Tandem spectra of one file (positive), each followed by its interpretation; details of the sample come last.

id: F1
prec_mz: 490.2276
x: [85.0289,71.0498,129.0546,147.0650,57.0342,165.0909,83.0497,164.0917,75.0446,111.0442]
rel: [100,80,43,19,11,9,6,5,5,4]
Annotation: Tentatively Eugenol rutinoside, C=CCc1ccc(OC2OC(COC3OC(C)C(O)C(O)C3O)C(O)C(O)C2O)c(OC)c1 or a related isomer (C22H32O11, [M+NH4]+). CE 27.5.
Annotated peaks: m/z 165.0909 C10H13O2+ | m/z 164.0917 C6H14NO4+ | m/z 147.0650 C6H11O4+ | m/z 129.0546 C6H9O3+ | m/z 111.0442 C6H7O2+ | m/z 85.0289 C4H5O2+ | m/z 83.0497 C5H7O+ | m/z 75.0446 C3H7O2+ | m/z 71.0498 C4H7O+ | m/z 57.0342 C3H5O+
Structure candidates for C22H32O11 [M+NH4]+, most likely first: Eugenol rutinoside, C=CCc1ccc(OC2OC(COC3OC(C)C(O)C(O)C3O)C(O)C(O)C2O)c(OC)c1 0.35 | not listed 0.65

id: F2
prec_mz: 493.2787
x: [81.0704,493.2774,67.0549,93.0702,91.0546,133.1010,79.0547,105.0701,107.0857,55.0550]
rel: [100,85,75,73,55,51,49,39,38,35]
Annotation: Fragments with one fitting formula: 133.1010 C10H13+, 107.0857 C8H11+, 105.0701 C8H9+, 93.0702 C7H9+, 91.0546 C7H7+, 81.0704 C6H9+, 79.0547 C6H7+. CE 27.5.

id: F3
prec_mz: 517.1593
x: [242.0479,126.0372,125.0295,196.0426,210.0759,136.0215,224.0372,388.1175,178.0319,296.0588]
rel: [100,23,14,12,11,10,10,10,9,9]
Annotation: Precursor loses C5H7NO3 to 388.1175. Ranked ion formulas (unconfirmed): C20H29N4O10S+ 0.17. CE 27.5.

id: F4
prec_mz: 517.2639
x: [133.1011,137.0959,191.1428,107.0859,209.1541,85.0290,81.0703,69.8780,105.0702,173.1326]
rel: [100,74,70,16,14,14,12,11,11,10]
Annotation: Fragments with one fitting formula: 173.1326 C13H17+, 137.0959 C9H13O+, 133.1011 C10H13+, 107.0859 C8H11+, 105.0702 C8H9+, 85.0290 C4H5O2+, 81.0703 C6H9+. CE 27.5.

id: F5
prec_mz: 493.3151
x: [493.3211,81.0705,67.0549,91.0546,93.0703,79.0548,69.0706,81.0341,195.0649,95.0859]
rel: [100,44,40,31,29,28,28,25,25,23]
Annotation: Fragments with one fitting formula: 95.0859 C7H11+, 93.0703 C7H9+, 91.0546 C7H7+, 81.0705 C6H9+, 81.0341 C5H5O+, 79.0548 C6H7+. CE 27.5.

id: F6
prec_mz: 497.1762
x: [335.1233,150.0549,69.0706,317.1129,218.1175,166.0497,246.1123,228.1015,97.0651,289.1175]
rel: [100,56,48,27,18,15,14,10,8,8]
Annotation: C22H29N2O11+; most likely C22H28N2O11 as [M+H]+. No structure assigned. CE 27.5.
Annotated peaks: m/z 335.1233 C16H19N2O6+ | m/z 317.1129 C16H17N2O5+ | m/z 246.1123 C14H16NO3+ | m/z 228.1015 C14H14NO2+ | m/z 218.1175 C13H16NO2+ | m/z 166.0497 C8H8NO3+ | m/z 150.0549 C8H8NO2+ | m/z 97.0651 C6H9O+ | m/z 69.0706 C5H9+

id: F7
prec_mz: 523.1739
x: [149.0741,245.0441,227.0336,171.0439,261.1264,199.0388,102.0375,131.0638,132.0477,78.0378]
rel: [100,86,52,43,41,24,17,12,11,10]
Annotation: Ranked ion formulas (unconfirmed): C24H31N2O9S+ 0.53. The first would be C24H30N2O9S as [M+H]+. Under C24H31N2O9S+: assigned ions: 261.1264 C11H21N2O3S+, 149.0741 C5H13N2OS+, 132.0477 C5H10NOS+, 131.0638 C5H11N2S+, 102.0375 C4H8NS+, 78.0378 C2H8NS+. CE 27.5.

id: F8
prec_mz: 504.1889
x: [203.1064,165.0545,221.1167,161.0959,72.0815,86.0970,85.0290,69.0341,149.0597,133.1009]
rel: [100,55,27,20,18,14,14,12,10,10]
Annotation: Fragments with one fitting formula: 161.0959 C11H13O+, 133.1009 C10H13+, 86.0970 C5H12N+, 85.0290 C4H5O2+, 69.0341 C4H5O+. CE 27.5.

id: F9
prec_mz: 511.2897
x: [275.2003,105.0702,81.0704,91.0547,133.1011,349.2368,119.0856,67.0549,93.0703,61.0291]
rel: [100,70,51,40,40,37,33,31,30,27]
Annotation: Best ion formula, uncertain: C27H43O9+. CE 27.5.
Annotated peaks: m/z 349.2368 C21H33O4+ | m/z 275.2003 C18H27O2+ | m/z 133.1011 C10H13+ | m/z 119.0856 C9H11+ | m/z 105.0702 C8H9+ | m/z 93.0703 C7H9+ | m/z 91.0547 C7H7+ | m/z 81.0704 C6H9+ | m/z 67.0549 C5H7+ | m/z 61.0291 C2H5O2+

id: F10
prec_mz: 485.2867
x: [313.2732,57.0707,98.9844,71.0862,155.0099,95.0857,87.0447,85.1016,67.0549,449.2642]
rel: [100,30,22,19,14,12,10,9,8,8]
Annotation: A weak lead: LPG 16:0, C22H45O9P, [M+H]+. CE 27.5.
Annotated peaks: m/z 313.2732 C19H37O3+ | m/z 155.0099 C3H8O5P+ | m/z 98.9844 H4O4P+ | m/z 95.0857 C7H11+ | m/z 87.0447 C4H7O2+ | m/z 85.1016 C6H13+ | m/z 71.0862 C5H11+ | m/z 67.0549 C5H7+ | m/z 57.0707 C4H9+

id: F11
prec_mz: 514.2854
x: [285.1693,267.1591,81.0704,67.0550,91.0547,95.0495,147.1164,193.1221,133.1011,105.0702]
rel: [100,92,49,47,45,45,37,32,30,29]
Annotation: C22H44NO12+; most likely C22H40O12 as [M+NH4]+. No structure assigned. CE 27.5.
Annotated peaks: m/z 267.1591 C15H23O4+ | m/z 193.1221 C12H17O2+ | m/z 147.1164 C11H15+ | m/z 133.1011 C10H13+ | m/z 105.0702 C8H9+ | m/z 95.0495 C6H7O+ | m/z 91.0547 C7H7+ | m/z 81.0704 C6H9+ | m/z 67.0550 C5H7+

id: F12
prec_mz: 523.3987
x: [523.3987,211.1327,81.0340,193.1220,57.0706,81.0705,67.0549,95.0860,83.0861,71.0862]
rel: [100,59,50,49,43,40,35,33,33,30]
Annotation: Best ion formula, uncertain: C31H55O6+. CE 27.5.
Annotated peaks: m/z 523.3987 C31H55O6+ (precursor) | m/z 211.1327 C12H19O3+ | m/z 193.1220 C12H17O2+ | m/z 95.0860 C7H11+ | m/z 83.0861 C6H11+ | m/z 81.0705 C6H9+ | m/z 81.0340 C5H5O+ | m/z 71.0862 C5H11+ | m/z 67.0549 C5H7+ | m/z 57.0706 C4H9+

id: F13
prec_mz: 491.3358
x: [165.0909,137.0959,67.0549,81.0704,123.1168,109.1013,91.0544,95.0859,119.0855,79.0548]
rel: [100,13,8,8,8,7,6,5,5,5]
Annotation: C29H47O6+; most likely C29H46O6 as [M+H]+. No structure assigned. Class: Prenol lipids. CE 27.5.
Annotated peaks: m/z 165.0909 C10H13O2+ | m/z 137.0959 C9H13O+ | m/z 123.1168 C9H15+ | m/z 119.0855 C9H11+ | m/z 109.1013 C8H13+ | m/z 95.0859 C7H11+ | m/z 91.0544 C7H7+ | m/z 81.0704 C6H9+ | m/z 79.0548 C6H7+ | m/z 67.0549 C5H7+
Structure candidates for C29H46O6 [M+H]+, most likely first: Cc1c(C)c2c(c(C)c1O)CCC(C)(CCCC(C)CCCC(C)CCCC(C(=O)O)C(=O)O)O2 (in silico) 0.09 | Cc1c(C)c2c(c(C)c1O)CCC(C)(CCCC(C)CCCC(CCCC(C)C(=O)O)C(=O)O)O2 (in silico) 0.04 | Cc1c(C)c2c(c(C)c1O)CCC(C)(CCCC(CCCC(C)CCCC(C)C(=O)O)C(=O)O)O2 (in silico) 0.03 | not listed 0.84

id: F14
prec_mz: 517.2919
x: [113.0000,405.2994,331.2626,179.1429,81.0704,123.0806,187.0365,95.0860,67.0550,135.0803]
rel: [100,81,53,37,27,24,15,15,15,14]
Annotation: Best ion formula, uncertain: C26H46O8P+. CE 27.5.
Annotated peaks: m/z 405.2994 C25H41O4+ | m/z 331.2626 C22H35O2+ | m/z 187.0365 C4H12O6P+ | m/z 179.1429 C12H19O+ | m/z 135.0803 C9H11O+ | m/z 123.0806 C8H11O+ | m/z 113.0000 CH6O4P+ | m/z 95.0860 C7H11+ | m/z 81.0704 C6H9+ | m/z 67.0550 C5H7+

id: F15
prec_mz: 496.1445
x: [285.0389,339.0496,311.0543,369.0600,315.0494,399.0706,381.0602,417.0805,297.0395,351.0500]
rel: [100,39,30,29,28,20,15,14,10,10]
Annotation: Best ion formula, uncertain: C22H26NO12+. CE 27.5.
Annotated peaks: m/z 399.0706 C20H15O9+ (loss of C2H11NO3) | m/z 381.0602 C20H13O8+ | m/z 369.0600 C19H13O8+ | m/z 351.0500 C19H11O7+ | m/z 315.0494 C16H11O7+ | m/z 285.0389 C15H9O6+

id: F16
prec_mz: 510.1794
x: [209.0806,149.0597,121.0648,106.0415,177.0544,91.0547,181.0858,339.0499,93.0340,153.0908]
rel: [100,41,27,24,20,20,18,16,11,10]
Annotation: Fragments with one fitting formula: 121.0648 C8H9O+, 93.0340 C6H5O+, 91.0547 C7H7+. CE 27.5.

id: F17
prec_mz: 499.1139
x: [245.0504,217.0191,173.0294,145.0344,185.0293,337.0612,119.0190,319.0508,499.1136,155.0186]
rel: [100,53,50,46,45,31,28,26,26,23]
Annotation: Precursor loses C6H10O5 to 337.0612, C6H12O6 to 319.0508. Ranked ion formulas (unconfirmed): C22H24N2NaO8S+ 0.13. CE 27.5.

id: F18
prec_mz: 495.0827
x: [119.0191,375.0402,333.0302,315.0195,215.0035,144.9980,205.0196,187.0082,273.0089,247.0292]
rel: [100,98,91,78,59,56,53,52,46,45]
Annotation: Precursor loses C6H10O5 to 333.0302, C6H12O6 to 315.0195. CE 27.5.

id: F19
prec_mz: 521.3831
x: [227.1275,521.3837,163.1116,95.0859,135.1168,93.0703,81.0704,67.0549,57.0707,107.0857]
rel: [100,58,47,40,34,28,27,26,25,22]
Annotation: Best ion formula, uncertain: C31H53O6+. CE 27.5.
Annotated peaks: m/z 521.3837 C31H53O6+ (precursor) | m/z 227.1275 C12H19O4+ | m/z 163.1116 C11H15O+ | m/z 135.1168 C10H15+ | m/z 107.0857 C8H11+ | m/z 95.0859 C7H11+ | m/z 93.0703 C7H9+ | m/z 81.0704 C6H9+ | m/z 67.0549 C5H7+ | m/z 57.0707 C4H9+

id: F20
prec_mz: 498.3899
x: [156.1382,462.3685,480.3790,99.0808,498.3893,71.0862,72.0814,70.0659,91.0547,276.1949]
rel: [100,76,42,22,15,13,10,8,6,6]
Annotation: Ranked ion formulas (unconfirmed): C27H52N3O5+ 0.87. The first would be C27H51N3O5 as [M+H]+. Under C27H52N3O5+: fragments: 480.3790 C27H50N3O4+, 462.3685 C27H48N3O3+, 156.1382 C9H18NO+, 99.0808 C6H11O+, 91.0547 C7H7+, 72.0814 C4H10N+, 71.0862 C5H11+, 70.0659 C4H8N+. CE 27.5.

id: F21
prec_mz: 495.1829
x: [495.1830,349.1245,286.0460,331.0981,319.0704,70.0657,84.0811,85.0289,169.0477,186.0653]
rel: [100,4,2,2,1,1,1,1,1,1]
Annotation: Fragments with one fitting formula: 85.0289 C4H5O2+, 84.0811 C5H10N+, 70.0657 C4H8N+. CE 27.5.

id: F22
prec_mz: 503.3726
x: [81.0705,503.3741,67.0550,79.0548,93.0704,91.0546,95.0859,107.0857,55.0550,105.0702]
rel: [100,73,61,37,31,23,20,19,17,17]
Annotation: Best ion formula, uncertain: C31H51O5+. CE 27.5.
Annotated peaks: m/z 503.3741 C31H51O5+ (precursor) | m/z 107.0857 C8H11+ | m/z 105.0702 C8H9+ | m/z 95.0859 C7H11+ | m/z 93.0704 C7H9+ | m/z 91.0546 C7H7+ | m/z 81.0705 C6H9+ | m/z 79.0548 C6H7+ | m/z 67.0550 C5H7+ | m/z 55.0550 C4H7+

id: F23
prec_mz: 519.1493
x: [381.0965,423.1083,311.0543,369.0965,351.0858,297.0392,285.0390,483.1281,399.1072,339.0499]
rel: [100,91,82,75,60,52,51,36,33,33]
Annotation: C25H27O12+; most likely C25H26O12 as [M+H]+. No structure assigned. CE 27.5.
Annotated peaks: m/z 483.1281 C25H23O10+ (loss of 2 H2O) | m/z 423.1083 C23H19O8+ (loss of C2H8O4) | m/z 399.1072 C21H19O8+ | m/z 381.0965 C21H17O7+ | m/z 369.0965 C20H17O7+ | m/z 351.0858 C20H15O6+ | m/z 339.0499 C18H11O7+ | m/z 297.0392 C16H9O6+ | m/z 285.0390 C15H9O6+

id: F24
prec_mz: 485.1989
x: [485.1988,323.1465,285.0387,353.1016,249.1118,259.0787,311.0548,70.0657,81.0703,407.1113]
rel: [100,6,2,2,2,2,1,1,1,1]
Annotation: Precursor loses C6H10O5 to 323.1465. Fragments with one fitting formula: 81.0703 C6H9+, 70.0657 C4H8N+. CE 27.5.

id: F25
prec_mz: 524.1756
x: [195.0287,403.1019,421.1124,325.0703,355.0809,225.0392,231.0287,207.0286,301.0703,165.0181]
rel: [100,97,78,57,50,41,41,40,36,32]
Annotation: C24H30NO12+; most likely C24H26O12 as [M+NH4]+. No structure assigned. CE 27.5.
Annotated peaks: m/z 421.1124 C20H21O10+ | m/z 403.1019 C20H19O9+ | m/z 301.0703 C16H13O6+ | m/z 231.0287 C12H7O5+ | m/z 225.0392 C10H9O6+ | m/z 207.0286 C10H7O5+ | m/z 195.0287 C9H7O5+ | m/z 165.0181 C8H5O4+

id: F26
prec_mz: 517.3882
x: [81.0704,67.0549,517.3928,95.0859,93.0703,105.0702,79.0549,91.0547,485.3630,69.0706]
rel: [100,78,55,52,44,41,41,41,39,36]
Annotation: Precursor loses CH4O to 485.3630. Fragments with one fitting formula: 105.0702 C8H9+, 95.0859 C7H11+, 93.0703 C7H9+, 91.0547 C7H7+, 81.0704 C6H9+, 79.0549 C6H7+. CE 27.5.

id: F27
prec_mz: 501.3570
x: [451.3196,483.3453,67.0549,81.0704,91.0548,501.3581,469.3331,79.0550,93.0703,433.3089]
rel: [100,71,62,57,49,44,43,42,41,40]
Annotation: Ion formula C31H49O5+; adduct and structure open. CE 27.5.
Annotated peaks: m/z 501.3581 C31H49O5+ (precursor) | m/z 469.3331 C30H45O4+ (loss of CH4O) | m/z 93.0703 C7H9+ | m/z 91.0548 C7H7+ | m/z 81.0704 C6H9+ | m/z 79.0550 C6H7+ | m/z 67.0549 C5H7+

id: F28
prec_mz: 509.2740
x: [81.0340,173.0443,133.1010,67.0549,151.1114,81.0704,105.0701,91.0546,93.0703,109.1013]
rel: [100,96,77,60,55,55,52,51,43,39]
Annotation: Best ion formula, uncertain: C27H41O9+. CE 27.5.
Annotated peaks: m/z 173.0443 C7H9O5+ | m/z 151.1114 C10H15O+ | m/z 133.1010 C10H13+ | m/z 109.1013 C8H13+ | m/z 105.0701 C8H9+ | m/z 93.0703 C7H9+ | m/z 91.0546 C7H7+ | m/z 81.0704 C6H9+ | m/z 81.0340 C5H5O+ | m/z 67.0549 C5H7+

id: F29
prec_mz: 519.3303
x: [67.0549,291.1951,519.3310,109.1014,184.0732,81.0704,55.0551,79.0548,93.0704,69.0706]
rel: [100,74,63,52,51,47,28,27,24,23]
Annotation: Fragments with one fitting formula: 109.1014 C8H13+, 93.0704 C7H9+, 81.0704 C6H9+, 79.0548 C6H7+. CE 27.5.

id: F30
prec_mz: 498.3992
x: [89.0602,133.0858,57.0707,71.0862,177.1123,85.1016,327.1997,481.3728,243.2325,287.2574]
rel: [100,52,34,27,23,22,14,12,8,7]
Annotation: Tentatively CCCCCCCCCCCOCCOCCOCCOCCOCCOCCOCCO or a related isomer (C25H52O8, [M+NH4]+). Class: Organooxygen compounds. CE 27.5.
Annotated peaks: m/z 481.3728 C25H53O8+ (loss of NH3) | m/z 243.2325 C15H31O2+ | m/z 177.1123 C8H17O4+ | m/z 133.0858 C6H13O3+ | m/z 89.0602 C4H9O2+ | m/z 85.1016 C6H13+ | m/z 71.0862 C5H11+ | m/z 57.0707 C4H9+
Structure candidates for C25H52O8 [M+NH4]+, most likely first: CCCCCCCCCCOCC(C)OCCOCCOCCOCCOCCOCCO 0.30 | CCCCCCCCCCCOCCOCCOCCOCCOCCOCCOCCO 0.12 | not listed 0.58

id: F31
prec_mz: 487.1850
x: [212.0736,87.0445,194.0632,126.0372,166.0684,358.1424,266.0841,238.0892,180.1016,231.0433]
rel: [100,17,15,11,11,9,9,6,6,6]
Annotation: C20H31N4O8S+; most likely C20H30N4O8S as [M+H]+. No structure assigned. Class: Carboxylic acids and derivatives. CE 27.5.
Annotated peaks: m/z 238.0892 C12H16NO2S+ | m/z 231.0433 C8H11N2O4S+ | m/z 212.0736 C10H14NO2S+ | m/z 194.0632 C10H12NOS+ | m/z 180.1016 C10H14NO2+ | m/z 166.0684 C9H12NS+ | m/z 126.0372 C6H8NS+ | m/z 87.0445 C4H7O2+

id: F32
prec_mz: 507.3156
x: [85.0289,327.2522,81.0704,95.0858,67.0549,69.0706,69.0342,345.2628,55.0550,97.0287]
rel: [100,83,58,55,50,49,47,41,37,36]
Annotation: Best ion formula, uncertain: C25H47O10+. CE 27.5.
Annotated peaks: m/z 97.0287 C5H5O2+ | m/z 95.0858 C7H11+ | m/z 85.0289 C4H5O2+ | m/z 81.0704 C6H9+ | m/z 69.0706 C5H9+ | m/z 69.0342 C4H5O+ | m/z 67.0549 C5H7+ | m/z 55.0550 C4H7+

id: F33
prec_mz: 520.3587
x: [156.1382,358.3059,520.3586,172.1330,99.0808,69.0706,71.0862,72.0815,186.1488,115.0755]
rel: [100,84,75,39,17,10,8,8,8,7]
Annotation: Fragments with one fitting formula: 172.1330 C9H18NO2+, 156.1382 C9H18NO+, 115.0755 C6H11O2+, 99.0808 C6H11O+. CE 27.5.

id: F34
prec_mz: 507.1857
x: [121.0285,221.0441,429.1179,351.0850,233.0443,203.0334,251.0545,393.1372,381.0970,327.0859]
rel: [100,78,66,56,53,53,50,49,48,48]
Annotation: C25H31O11+; most likely C25H30O11 as [M+H]+. No structure assigned. CE 27.5.
Annotated peaks: m/z 429.1179 C22H21O9+ (loss of C3H10O2) | m/z 327.0859 C18H15O6+ | m/z 251.0545 C12H11O6+ | m/z 233.0443 C12H9O5+ | m/z 221.0441 C11H9O5+ | m/z 203.0334 C11H7O4+ | m/z 121.0285 C7H5O2+

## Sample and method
Species named by the depositors: Bombax ceiba
MS platform: Q Exactive
Project: Reference metabolome of Bombax ceiba, several tissues, redundant spectra removed
